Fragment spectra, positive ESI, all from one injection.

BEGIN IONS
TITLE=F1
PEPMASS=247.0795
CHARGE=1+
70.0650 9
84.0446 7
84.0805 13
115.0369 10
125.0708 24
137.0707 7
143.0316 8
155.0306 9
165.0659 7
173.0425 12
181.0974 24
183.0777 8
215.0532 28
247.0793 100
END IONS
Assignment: Precursor loses CH4O to 215.0532, C5H8O4 to 115.0369. Fragments with one fitting formula: 137.0707 C7H9N2O+, 125.0708 C6H9N2O+, 84.0805 C5H10N+, 84.0446 C4H6NO+, 70.0650 C4H8N+. No formula scored well. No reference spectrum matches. Retention 1.1 min.

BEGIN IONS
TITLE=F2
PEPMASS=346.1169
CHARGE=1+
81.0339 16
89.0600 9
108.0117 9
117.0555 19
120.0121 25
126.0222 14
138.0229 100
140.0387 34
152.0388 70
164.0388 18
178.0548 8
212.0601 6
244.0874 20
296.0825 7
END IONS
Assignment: Fragments with one fitting formula: 89.0600 C4H9O2+, 81.0339 C5H5O+. No formula scored well. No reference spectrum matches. Retention 1.2 min.

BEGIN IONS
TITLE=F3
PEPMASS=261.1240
68.0493 11 C4H6N+
70.0650 26 C4H8N+
83.0602 5 C4H7N2+
84.0807 4
86.0599 18 C4H8NO+
98.0599 7 C5H8NO+
107.0491 12 C7H7O+
112.0754 4
114.0549 11 C5H8NO2+
115.0365 100
120.0807 51 C8H10N+
136.0757 21 C8H10NO+
169.0474 14
169.0977 5 C8H13N2O2+ loss of C6H4O
END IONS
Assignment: C14H17N2O3+; most likely C14H16N2O3 as [M+H]+. No structure assigned. Likely class: Carboxylic acids and derivatives. (p = 0.85). Retention 1.2 min.
Chance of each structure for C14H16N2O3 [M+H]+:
cyclo(Phe-4-Hyp), O=C1C(Cc2ccccc2)N=C(O)C2CC(O)CN12 0.30
cyclo(tyrosyl-prolyl), O=C1NC(Cc2ccc(O)cc2)C(=O)N2CCCC12 0.27
cyclo(-L-Phe-D-6-Hyp), O=C1C(Cc2ccccc2)N=C(O)C2(O)CCCN12 0.09
O=C1NC(Cc2ccccc2)C(=O)N2CCC(O)C12 0.03
not listed 0.31

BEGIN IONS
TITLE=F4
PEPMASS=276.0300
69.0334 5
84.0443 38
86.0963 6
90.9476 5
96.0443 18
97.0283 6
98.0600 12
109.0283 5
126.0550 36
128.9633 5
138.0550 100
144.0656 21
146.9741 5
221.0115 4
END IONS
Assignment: Fragments with one fitting formula: 144.0656 C6H10NO3+, 138.0550 C7H8NO2+, 126.0550 C6H8NO2+, 109.0283 C6H5O2+, 98.0600 C5H8NO+, 97.0283 C5H5O2+, 96.0443 C5H6NO+, 84.0443 C4H6NO+. Candidate ion formulas, none certain: C11H11NNaO4S+ (score 0.11, explains 90%). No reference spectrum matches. Retention 1.2 min.

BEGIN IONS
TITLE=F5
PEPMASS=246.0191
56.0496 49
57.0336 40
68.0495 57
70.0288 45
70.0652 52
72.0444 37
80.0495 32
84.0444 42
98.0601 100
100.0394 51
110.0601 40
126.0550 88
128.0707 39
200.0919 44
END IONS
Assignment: Fragments with one fitting formula: 126.0550 C6H8NO2+, 110.0601 C6H8NO+, 100.0394 C4H6NO2+, 98.0601 C5H8NO+, 84.0444 C4H6NO+, 80.0495 C5H6N+, 72.0444 C3H6NO+, 70.0288 C3H4NO+, 68.0495 C4H6N+, 57.0336 C3H5O+, 56.0496 C3H6N+. Candidate ion formulas, none certain: C7H8N3O5S+ (score 0.08, explains 82%). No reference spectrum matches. Retention 1.2 min.

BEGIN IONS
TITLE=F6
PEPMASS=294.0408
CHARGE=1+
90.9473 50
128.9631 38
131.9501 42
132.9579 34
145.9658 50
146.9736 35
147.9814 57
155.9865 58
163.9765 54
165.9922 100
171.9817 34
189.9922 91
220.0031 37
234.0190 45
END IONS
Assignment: Reads as inorganic or metal-containing ion. (p = 0.80). Retention 1.2 min.

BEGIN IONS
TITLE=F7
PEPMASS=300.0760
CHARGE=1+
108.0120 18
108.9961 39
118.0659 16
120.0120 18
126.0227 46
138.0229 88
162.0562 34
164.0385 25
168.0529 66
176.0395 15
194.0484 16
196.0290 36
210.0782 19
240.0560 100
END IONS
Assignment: Precursor loses C6H10O5 to 138.0229, C6H12O6 to 120.0120. No formula scored well. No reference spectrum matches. Retention 1.2 min.

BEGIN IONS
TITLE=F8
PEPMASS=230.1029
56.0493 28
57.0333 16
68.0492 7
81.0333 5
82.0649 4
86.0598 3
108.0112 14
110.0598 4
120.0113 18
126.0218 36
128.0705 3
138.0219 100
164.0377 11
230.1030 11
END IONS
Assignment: Ion formula probably C10H16NO5+. This ion alone may not settle the call. Much of the strong signal is not assigned to this ion. Retention 1.2 min.

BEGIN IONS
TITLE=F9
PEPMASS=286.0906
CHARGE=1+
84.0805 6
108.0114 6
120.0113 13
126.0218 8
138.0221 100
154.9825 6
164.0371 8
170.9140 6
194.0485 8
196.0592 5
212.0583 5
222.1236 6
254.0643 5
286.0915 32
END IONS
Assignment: Composition C10H17NNaO7+; not identified further. This ion alone may not settle the call. Much of the strong signal is not assigned to this ion. Retention 1.2 min.

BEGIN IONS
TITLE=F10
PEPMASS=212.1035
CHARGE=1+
55.0178 13 C3H3O+
55.0542 13 C4H7+
57.0698 8 C4H9+
67.0541 19 C5H7+
69.0697 28 C5H9+
79.0541 10 C6H7+
81.0697 17 C6H9+
83.0602 100 C4H7N2+
85.0647 11
93.0698 10 C7H9+
95.0854 11 C7H11+
97.0647 45 C6H9O+
107.0854 8 C8H11+
143.0339 14
END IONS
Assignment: C9H14N3O3+; most likely C9H13N3O3 as [M+H]+. No structure assigned. (p = 0.81). Retention 1.2 min.

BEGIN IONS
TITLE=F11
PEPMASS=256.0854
55.0542 6 C4H7+
57.0698 20 C4H9+
67.0542 13 C5H7+
69.0699 7 C5H9+
70.0654 6 C4H8N+
85.0647 4 C5H9O+
88.0754 8 C4H10NO+
95.0491 7 C6H7O+
102.0911 6 C5H12NO+
108.0114 11 C2H6NO2S+
126.0221 100 C2H8NO3S+
169.1242 5
187.9175 8
197.1191 13
END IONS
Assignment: [M+H]+ of C8H17NO6S; best candidate, uncertain: CC(C)(CO)C(O)C(=O)NCCS(=O)(=O)O. Likely class: Fatty Acyls. (p = 0.69). Retention 1.2 min.
Chance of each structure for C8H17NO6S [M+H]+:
CC(C)(CO)C(O)C(=O)NCCS(=O)(=O)O 0.69
not listed 0.31

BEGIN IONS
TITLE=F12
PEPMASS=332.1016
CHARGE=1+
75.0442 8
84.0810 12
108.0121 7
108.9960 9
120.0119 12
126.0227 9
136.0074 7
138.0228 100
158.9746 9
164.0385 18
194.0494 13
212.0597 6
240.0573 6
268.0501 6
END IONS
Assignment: Fragments with one fitting formula: 84.0810 C5H10N+, 75.0442 C3H7O2+. Candidate ion formulas, none certain: C10H24NO7P2+ (score 0.20, explains 84%). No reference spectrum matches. Retention 1.3 min.

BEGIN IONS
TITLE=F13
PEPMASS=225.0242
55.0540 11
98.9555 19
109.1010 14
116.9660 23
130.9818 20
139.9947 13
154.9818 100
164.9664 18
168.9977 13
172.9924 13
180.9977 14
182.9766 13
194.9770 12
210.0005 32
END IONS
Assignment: Precursor loses C3H6 to 182.9766. Candidate ion formulas, none certain: C6H9O9+ (score 0.63, explains 73%). If right, neutral C6H8O9, [M+H]+. Under C6H9O9+: assigned ions: 194.9770 C4H3O9+, 182.9766 C3H3O9+, 180.9977 C4H5O8+, 172.9924 C2H5O9+, 168.9977 C3H5O8+, 164.9664 C3HO8+, 154.9818 C2H3O8+, 130.9818 H3O8+. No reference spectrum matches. Retention 1.3 min.

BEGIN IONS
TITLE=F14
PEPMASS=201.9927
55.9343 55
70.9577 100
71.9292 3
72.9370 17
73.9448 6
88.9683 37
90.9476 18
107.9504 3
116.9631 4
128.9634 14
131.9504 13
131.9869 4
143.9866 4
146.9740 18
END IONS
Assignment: Reads as inorganic or metal-containing ion. (p = 0.80). Retention 1.3 min.

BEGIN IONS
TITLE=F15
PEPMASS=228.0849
55.0542 28 C4H7+
67.0541 30 C5H7+
72.0806 77 C4H10N+
82.0650 28 C5H8N+
84.0806 100 C5H10N+
85.0396 33
99.0916 76
112.0757 37 C6H10NO+
127.0866 83
136.0505 37
138.1278 26
183.1495 26
211.1446 65
228.0849 27 precursor
END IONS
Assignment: Ion formula probably C8H15NNaO5+. This scan alone may not settle the call. (p = 0.82). Retention 1.3 min.

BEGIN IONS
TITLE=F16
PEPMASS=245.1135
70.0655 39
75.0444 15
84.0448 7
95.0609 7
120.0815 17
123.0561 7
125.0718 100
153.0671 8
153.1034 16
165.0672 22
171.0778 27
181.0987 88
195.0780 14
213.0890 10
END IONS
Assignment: Ion formula probably C10H17N2O5+. This scan alone may not settle the call. Retention 1.3 min.

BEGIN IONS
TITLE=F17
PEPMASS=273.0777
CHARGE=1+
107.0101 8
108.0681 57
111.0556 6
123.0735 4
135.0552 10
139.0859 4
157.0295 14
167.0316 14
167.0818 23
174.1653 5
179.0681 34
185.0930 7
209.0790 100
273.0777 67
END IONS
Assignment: No formula scored well. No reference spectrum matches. Retention 1.3 min.

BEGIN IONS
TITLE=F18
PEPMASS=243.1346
81.0444 5 C4H5N2+
83.0601 19 C4H7N2+
95.0600 4 C5H7N2+
107.0601 7 C6H7N2+
123.0913 4 C7H11N2+
125.0707 23 C6H9N2O+
137.0708 3
139.0865 4
151.0864 15 C8H11N2O+ loss of C3H8O3
169.0971 4
181.0971 3
193.0973 3
211.1078 100 C10H15N2O3+ loss of CH4O
243.1344 5 precursor
END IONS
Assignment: C11H19N2O4+; most likely C11H18N2O4 as [M+H]+. No structure assigned. (p = 0.83). Retention 1.3 min.

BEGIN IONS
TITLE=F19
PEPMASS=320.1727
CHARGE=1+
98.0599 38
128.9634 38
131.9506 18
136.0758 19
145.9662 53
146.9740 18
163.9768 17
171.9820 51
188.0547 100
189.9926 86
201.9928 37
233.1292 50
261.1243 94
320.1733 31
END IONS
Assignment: Composition C15H22N5O3+; not identified further. This scan alone may not settle the call. Much of the strong signal is not assigned to this ion. Retention 1.3 min.

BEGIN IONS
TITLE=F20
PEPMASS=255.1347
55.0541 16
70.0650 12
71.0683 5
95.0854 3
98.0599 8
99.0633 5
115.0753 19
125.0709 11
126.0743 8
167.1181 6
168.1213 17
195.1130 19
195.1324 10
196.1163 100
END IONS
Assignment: Precursor loses C2H4O2 to 195.1130. Fragments with one fitting formula: 167.1181 C9H15N2O+, 125.0709 C6H9N2O+, 115.0753 C6H11O2+, 98.0599 C5H8NO+, 70.0650 C4H8N+, 55.0541 C4H7+. No formula scored well. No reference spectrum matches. Retention 1.3 min.

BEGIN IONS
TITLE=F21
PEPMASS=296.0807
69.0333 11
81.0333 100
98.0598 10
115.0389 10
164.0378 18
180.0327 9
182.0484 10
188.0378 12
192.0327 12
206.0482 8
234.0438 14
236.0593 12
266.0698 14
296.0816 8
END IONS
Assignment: Precursor loses CH2O to 266.0698, C2H4O2 to 236.0593, C5H8O4 to 164.0378. Candidate ion formulas, none certain: C10H18NO7S+ (score 0.81, explains 100%). If right, neutral C10H17NO7S, [M+H]+. Under C10H18NO7S+: peaks explained: 266.0698 C9H16NO6S+, 236.0593 C8H14NO5S+, 234.0438 C8H12NO5S+, 206.0482 C7H12NO4S+, 192.0327 C6H10NO4S+, 188.0378 C7H10NO3S+, 182.0484 C5H12NO4S+, 180.0327 C5H10NO4S+, 164.0378 C5H10NO3S+, 115.0389 C5H7O3+, 98.0598 C5H8NO+, 81.0333 C5H5O+, 69.0333 C4H5O+. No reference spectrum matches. Retention 1.3 min.

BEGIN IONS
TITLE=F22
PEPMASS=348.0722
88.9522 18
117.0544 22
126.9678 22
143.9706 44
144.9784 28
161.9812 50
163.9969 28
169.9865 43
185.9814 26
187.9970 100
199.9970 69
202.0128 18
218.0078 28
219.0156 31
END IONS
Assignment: Precursor loses C6H10O4 to 202.0128. Fragments with one fitting formula: 117.0544 C5H9O3+. No formula scored well. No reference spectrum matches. Retention 1.3 min.

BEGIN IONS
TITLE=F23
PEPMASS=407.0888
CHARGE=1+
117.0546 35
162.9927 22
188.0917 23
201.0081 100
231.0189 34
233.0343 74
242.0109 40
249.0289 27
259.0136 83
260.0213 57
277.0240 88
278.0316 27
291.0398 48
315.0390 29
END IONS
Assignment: Probably not a sample metabolite as such: iron adduct ion, FeC14H25NO9+. (p = 0.77). Retention 1.3 min.

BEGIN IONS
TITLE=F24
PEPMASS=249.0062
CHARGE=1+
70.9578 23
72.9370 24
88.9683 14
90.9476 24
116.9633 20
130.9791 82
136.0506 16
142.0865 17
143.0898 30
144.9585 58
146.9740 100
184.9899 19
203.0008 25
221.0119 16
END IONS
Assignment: Reads as inorganic or metal-containing ion. (p = 0.80). Retention 1.4 min.

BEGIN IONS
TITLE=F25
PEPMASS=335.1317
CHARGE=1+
115.0369 8 C3H8NaO3+
137.9077 5
171.0630 17 C6H12NaO4+
187.0570 11 C6H12NaO5+
236.9135 5
243.0849 17 C9H16NaO6+ loss of C3H8O3
335.1324 100 precursor
END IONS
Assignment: Ion formula probably C12H24NaO9+. (p = 0.51). Retention 1.4 min.

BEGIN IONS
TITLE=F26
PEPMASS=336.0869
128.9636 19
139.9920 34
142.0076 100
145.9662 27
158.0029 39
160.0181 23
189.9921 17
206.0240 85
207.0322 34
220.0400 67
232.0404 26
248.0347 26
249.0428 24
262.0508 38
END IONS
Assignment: Probably not a sample metabolite as such: iron adduct ion, FeC13H23NO4Na+. (p = 0.78). Retention 1.4 min.

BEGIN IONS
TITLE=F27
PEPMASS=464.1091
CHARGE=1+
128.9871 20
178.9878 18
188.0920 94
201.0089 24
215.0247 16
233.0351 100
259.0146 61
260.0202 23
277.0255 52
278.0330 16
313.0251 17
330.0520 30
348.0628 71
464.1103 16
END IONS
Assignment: No formula scored well. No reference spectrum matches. Retention 1.4 min.

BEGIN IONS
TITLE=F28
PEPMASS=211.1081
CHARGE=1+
70.0649 47 C4H8N+
70.9577 4
82.0649 4
86.0962 16 C5H12N+
98.0598 8 C5H8NO+
124.0756 8 C7H10NO+ loss of C3H5NO2
134.0599 72 C8H8NO+ loss of C2H7NO2
138.1277 4
140.0705 12 C7H10NO2+ loss of C3H5NO
146.9738 4
151.0865 7 C8H11N2O+ loss of C2H4O2
152.0705 100 C8H10NO2+ loss of C2H5NO
154.9817 4
211.1080 9 precursor
END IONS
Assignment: [M+H]+ of C10H14N2O3; a weak lead is CC(=O)NCc1c(CO)cnc(C)c1O or something close to it. (p = 0.51). Retention 1.4 min.
Chance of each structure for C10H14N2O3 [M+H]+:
CC(=O)NCc1c(CO)cnc(C)c1O 0.31
CC(=O)NCc1c(C)cc(C)n(O)c1=O 0.04
not listed 0.65

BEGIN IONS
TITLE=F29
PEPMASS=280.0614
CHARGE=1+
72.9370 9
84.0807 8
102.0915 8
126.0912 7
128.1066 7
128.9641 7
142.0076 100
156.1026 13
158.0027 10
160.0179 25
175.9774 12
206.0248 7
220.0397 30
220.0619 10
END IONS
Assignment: Precursor loses C2H4O2 to 220.0397. Fragments with one fitting formula: 126.0912 C7H12NO+, 102.0915 C5H12NO+, 84.0807 C5H10N+. No formula scored well. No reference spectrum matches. Retention 1.4 min.

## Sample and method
Source: Streptomyces coelicolor
MS platform: Orbitrap ID-X
Run details: extract: butanol; method: Orbitrap ID-X LC-MS/MS
Project: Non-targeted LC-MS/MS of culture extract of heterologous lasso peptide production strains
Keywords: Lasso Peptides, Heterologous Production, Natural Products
